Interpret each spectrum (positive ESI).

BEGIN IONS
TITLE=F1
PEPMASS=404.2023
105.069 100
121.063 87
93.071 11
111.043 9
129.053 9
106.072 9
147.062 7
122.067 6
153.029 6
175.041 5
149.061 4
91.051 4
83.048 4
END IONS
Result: Low-mass fragments fit 93.071 C7H9+. Formula candidates: C17H30N3O8+, score 0.08. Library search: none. Eluted at 5.3 min.

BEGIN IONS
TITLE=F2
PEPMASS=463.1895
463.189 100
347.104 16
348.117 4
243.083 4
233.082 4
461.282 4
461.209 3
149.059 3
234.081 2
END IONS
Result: Tentative composition C22H32NaO9+. A better scan would help confirm this. Eluted at 5.4 min.

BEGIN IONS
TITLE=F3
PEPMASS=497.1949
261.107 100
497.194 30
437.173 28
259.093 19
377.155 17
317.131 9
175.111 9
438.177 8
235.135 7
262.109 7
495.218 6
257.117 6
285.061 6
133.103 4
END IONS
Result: Reads as metal adduct ion. Estimated probability 0.51. Eluted at 4.9 min.

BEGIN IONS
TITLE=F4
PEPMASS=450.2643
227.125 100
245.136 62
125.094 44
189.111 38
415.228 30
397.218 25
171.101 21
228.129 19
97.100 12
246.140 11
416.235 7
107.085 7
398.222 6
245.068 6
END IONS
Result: Neutral losses: H2O + NH3 to 415.228. Low-mass fragments fit 97.100 C7H13+. Formula: undetermined. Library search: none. Eluted at 4.9 min.

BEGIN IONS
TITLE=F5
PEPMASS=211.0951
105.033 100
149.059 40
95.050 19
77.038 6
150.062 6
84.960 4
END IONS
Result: Tentatively 2-(2-Hydroxyethoxy)ethyl benzoate, O=C(OCCOCCO)c1ccccc1 (C11H14O4, [M+H]+). A better scan would help confirm this. Estimated probability 0.51. Eluted at 5.2 min.
Chance of each structure for C11H14O4 [M+H]+: 2-(2-Hydroxyethoxy)ethyl benzoate, O=C(OCCOCCO)c1ccccc1 0.51 | something else 0.49

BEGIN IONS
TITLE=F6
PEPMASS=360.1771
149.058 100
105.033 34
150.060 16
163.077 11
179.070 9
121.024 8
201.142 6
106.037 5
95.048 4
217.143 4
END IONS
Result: Composition C20H26NO5+; not identified further. A better scan would help confirm this. Estimated probability 0.92. Eluted at 6.0 min.

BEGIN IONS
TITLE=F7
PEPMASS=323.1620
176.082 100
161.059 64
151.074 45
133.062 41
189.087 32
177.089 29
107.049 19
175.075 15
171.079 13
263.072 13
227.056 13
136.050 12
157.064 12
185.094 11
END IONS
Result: Tentative composition C21H23O3+. A better scan would help confirm this. Estimated probability 0.87. Eluted at 5.9 min.

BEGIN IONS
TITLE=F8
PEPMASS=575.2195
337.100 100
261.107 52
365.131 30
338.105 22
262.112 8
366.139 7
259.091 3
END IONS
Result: Tentative composition C31H36NaO9+. Some main peaks are unassigned, so the spectrum may be mixed. Eluted at 5.1 min.

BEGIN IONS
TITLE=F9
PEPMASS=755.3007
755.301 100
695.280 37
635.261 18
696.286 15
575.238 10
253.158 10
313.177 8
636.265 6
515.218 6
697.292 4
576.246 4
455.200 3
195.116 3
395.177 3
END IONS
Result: Neutral losses: C2H4O2 to 695.280, C6H12O6 to 575.238. Formula: undetermined. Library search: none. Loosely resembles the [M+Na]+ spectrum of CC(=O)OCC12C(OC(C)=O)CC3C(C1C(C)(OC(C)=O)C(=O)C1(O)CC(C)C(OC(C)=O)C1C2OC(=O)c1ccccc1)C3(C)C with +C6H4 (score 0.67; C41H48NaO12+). Eluted at 5.5 min.

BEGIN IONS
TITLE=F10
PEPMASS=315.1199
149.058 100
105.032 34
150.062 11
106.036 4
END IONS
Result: Likely Diethylene glycol dibenzoate, O=C(OCCOCCOC(=O)c1ccccc1)c1ccccc1 (C18H18O5, [M+H]+). A better scan would help confirm this. Estimated probability 0.76. Eluted at 5.3 min.
Chance of each structure for C18H18O5 [M+H]+: Diethylene glycol dibenzoate, O=C(OCCOCCOC(=O)c1ccccc1)c1ccccc1 0.76 | something else 0.24

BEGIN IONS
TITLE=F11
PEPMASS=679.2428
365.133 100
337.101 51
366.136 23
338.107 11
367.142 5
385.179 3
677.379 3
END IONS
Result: Formula candidates: C36H39O13+, score 0.12. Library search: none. Eluted at 5.6 min.

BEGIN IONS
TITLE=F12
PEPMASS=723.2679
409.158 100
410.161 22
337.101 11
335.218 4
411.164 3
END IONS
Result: Formula candidates: C31H47O19+, score 0.29; C38H43O14+, score 0.13. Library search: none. Eluted at 5.4 min.

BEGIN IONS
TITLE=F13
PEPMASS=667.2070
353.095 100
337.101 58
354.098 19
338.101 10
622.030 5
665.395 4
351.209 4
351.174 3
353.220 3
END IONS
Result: Formula candidates: C34H35O14+, score 0.10. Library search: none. Eluted at 5.2 min.

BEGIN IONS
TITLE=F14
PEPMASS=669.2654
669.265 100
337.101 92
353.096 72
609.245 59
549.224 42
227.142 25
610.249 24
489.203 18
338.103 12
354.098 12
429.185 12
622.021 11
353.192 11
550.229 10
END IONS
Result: Neutral losses: C2H4O2 to 609.245, C6H12O6 to 489.203. Formula: undetermined. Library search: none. Eluted at 5.3 min.

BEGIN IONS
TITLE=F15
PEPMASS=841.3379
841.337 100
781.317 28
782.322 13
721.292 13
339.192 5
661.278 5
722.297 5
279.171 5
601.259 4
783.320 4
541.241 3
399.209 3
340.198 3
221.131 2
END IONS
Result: Neutral losses: C2H4O2 to 781.317, C6H12O6 to 661.278. Formula: undetermined. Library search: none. Eluted at 5.7 min.

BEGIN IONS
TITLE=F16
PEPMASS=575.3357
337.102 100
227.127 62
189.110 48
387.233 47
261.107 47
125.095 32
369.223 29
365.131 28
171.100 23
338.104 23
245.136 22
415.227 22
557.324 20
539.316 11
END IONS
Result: Neutral losses: H2O to 557.324, 2 H2O to 539.316. Assigned ions: 227.127 C12H19O4+, 189.110 C9H17O4+, 125.095 C8H13O+. Tentative composition C29H51O11+. Some main peaks are unassigned, so the spectrum may be mixed. Eluted at 5.7 min.

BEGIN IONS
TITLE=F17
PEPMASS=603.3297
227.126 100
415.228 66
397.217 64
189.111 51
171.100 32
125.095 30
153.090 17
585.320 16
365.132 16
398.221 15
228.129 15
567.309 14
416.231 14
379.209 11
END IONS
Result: Neutral losses: H2O to 585.320, 2 H2O to 567.309. Tentative composition C30H49O12+. The selected precursor is its M+2 isotope peak. Estimated probability 0.59. Eluted at 5.8 min.

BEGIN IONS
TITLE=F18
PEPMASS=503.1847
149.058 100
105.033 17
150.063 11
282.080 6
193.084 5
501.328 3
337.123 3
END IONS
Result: Formula candidates: C25H31N2O7S+, score 0.14. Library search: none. Eluted at 6.2 min.

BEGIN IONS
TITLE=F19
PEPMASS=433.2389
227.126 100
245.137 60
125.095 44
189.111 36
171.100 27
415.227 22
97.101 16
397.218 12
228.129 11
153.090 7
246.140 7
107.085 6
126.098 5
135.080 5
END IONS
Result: Neutral losses: H2O to 415.227, 2 H2O to 397.218. Tentative composition C21H37O9+. Eluted at 4.9 min.

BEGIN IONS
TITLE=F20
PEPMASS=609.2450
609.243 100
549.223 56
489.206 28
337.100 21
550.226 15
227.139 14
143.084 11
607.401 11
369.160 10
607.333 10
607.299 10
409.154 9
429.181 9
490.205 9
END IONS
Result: Neutral losses: C2H4O2 to 549.223, C6H12O6 to 429.181. Formula: undetermined. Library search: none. Eluted at 5.3 min.

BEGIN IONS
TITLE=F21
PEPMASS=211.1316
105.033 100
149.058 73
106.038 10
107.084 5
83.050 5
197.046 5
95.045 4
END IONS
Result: C12H19O3+; most likely C12H18O3 as [M+H]+. No structure assigned. A better scan would help confirm this. Estimated probability 0.70. Eluted at 4.9 min.

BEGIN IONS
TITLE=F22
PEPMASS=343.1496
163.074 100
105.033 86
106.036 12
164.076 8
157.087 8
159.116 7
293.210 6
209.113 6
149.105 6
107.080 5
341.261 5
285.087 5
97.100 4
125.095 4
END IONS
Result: Formula candidates: C15H23N2O7+, score 0.18. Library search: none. Eluted at 4.9 min.

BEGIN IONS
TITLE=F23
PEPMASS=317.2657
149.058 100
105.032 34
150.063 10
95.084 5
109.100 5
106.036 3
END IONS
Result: Composition C18H37O4+; not identified further. A better scan would help confirm this. Eluted at 6.2 min.

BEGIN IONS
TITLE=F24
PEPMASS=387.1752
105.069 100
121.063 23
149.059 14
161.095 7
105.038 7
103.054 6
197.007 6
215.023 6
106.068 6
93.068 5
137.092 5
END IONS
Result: Tentatively Cc1ccc(C2OC3COC(c4ccc(C)cc4)OC3C(C(O)CO)O2)cc1 (C22H26O6, [M+H]+). Estimated probability 0.62. Eluted at 5.3 min.
Chance of each structure for C22H26O6 [M+H]+: Cc1ccc(C2OC3COC(c4ccc(C)cc4)OC3C(C(O)CO)O2)cc1 0.62 | Cc1ccccc1C1OC2COC(c3ccccc3C)OC2C(C(O)CO)O1 0.03 | something else 0.35

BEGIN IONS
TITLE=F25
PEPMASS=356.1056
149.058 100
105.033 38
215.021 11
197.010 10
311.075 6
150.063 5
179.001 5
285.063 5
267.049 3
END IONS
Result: Formula candidates: C12H19N3NaO8+, score 0.21. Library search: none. Eluted at 6.0 min.

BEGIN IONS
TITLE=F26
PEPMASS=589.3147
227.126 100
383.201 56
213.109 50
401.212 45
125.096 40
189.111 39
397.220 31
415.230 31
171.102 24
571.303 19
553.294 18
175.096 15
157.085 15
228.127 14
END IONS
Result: Neutral losses: H2O to 571.303, 2 H2O to 553.294. Formula candidates: C31H45N2O9+, score 0.15. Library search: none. Eluted at 5.6 min.

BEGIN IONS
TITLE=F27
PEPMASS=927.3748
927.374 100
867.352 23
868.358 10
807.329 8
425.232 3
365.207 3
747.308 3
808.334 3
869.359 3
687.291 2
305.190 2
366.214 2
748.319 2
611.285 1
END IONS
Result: Neutral losses: C2H4O2 to 867.352, C6H12O6 to 747.308. Formula: undetermined. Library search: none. Eluted at 5.9 min.

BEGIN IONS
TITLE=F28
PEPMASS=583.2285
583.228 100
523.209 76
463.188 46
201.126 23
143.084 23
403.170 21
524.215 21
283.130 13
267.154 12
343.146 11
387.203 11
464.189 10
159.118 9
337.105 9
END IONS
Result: Neutral losses: C2H4O2 to 523.209, C6H12O6 to 403.170. Formula: undetermined. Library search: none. Eluted at 5.0 min.

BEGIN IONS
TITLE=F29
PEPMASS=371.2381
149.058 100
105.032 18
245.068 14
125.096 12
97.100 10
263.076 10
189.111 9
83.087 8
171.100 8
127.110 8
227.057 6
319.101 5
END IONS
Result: Low-mass fragments fit 97.100 C7H13+, 83.087 C6H11+. Formula: undetermined. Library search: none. Eluted at 6.2 min.

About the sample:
Organism or sample type: Homo sapiens
MS platform: maXis
Preparation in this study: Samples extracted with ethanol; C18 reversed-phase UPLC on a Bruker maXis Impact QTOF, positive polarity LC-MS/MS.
Material: skin swab
Clinical group: healthy late preterm infant
Method: C18 RP-UPLC maXis Impact positive mode
Keywords: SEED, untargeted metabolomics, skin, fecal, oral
